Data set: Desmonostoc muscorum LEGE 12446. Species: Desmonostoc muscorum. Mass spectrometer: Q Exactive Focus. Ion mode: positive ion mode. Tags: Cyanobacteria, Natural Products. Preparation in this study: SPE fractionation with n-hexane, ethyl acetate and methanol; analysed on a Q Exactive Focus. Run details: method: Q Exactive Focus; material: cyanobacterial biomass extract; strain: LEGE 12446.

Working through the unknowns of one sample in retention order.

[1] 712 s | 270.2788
53.0032 ... 14
55.0553 ... 21 "C4H7+"
57.0345 ... 7 "C3H5O+"
57.0709 ... 100 "C4H9+"
58.0742 ... 6
67.0551 ... 10 "C5H7+"
69.0708 ... 24 "C5H9+"
71.0499 ... 8 "C4H7O+"
71.0864 ... 17 "C5H11+"
74.0609 ... 26 "C3H8NO+"
81.0706 ... 9 "C6H9+"
83.0865 ... 9 "C6H11+"
88.0764 ... 59 "C4H10NO+"
93.0705 ... 4 "C7H9+"
95.0863 ... 10 "C7H11+"
97.0652 ... 5 "C6H9O+"
97.1018 ... 5 "C7H13+"
100.0761 ... 4 "C5H10NO+"
102.0918 ... 22 "C5H12NO+"
116.1075 ... 9 "C6H14NO+"
138.1532 ... 4
186.1047 ... 4
-> Tentatively Heptadecanamide, CCCCCCCCCCCCCCCCC(N)=O or a related isomer (C17H35NO, [M+H]+). Class: Fatty Acyls. Estimated probability 0.56.
Possible structures for C17H35NO [M+H]+ (probability): 0.56 Heptadecanamide, CCCCCCCCCCCCCCCCC(N)=O; 0.44 not listed

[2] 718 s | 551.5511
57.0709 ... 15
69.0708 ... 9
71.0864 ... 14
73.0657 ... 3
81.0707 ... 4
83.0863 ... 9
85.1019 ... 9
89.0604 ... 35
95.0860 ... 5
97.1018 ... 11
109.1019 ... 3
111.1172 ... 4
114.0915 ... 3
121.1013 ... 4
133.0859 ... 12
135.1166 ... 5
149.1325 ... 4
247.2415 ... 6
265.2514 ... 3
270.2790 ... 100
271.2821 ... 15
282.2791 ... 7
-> Best ion formula, uncertain: C35H71N2O2+.

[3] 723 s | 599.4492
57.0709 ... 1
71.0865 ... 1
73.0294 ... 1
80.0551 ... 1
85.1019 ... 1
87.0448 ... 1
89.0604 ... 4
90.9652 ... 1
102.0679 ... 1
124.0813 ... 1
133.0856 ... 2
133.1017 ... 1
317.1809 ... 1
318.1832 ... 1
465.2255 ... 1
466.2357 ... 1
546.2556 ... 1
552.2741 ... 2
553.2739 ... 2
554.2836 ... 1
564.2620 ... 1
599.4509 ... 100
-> By mass alone: 133.1017 C10H13+, 89.0604 C4H9O2+, 87.0448 C4H7O2+, 85.1019 C6H13+, 71.0865 C5H11+.
